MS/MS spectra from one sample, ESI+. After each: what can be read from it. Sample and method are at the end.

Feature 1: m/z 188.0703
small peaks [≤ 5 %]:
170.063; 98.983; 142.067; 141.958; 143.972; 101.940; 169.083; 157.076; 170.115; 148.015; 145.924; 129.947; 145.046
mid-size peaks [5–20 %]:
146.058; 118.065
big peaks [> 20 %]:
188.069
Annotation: Composition C11H10NO2+; not identified further. RT 60 s.

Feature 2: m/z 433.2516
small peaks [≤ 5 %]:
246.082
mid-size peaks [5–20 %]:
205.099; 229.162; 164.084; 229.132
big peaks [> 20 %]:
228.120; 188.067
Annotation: Tentatively Dexpanthenol, CC(C)(CO)C(O)C(=O)NCCCO (C9H19NO4, [2M+Na]+). Another ion of the same compound would help confirm this. RT 60 s.

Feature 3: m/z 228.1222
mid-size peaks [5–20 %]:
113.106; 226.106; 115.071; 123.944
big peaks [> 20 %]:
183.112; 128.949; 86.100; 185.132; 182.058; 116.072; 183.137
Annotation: By mass alone: 116.072 C5H10NO2+, 113.106 C6H13N2+. RT 73 s.

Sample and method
Sample origin: Homo sapiens
MS platform: maXis
Preparation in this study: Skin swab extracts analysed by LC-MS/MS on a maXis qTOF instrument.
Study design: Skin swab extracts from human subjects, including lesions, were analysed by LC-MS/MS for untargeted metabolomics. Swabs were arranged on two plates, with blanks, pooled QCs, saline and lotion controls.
This injection: material: skin swab extract
Title: skin swabs
Repository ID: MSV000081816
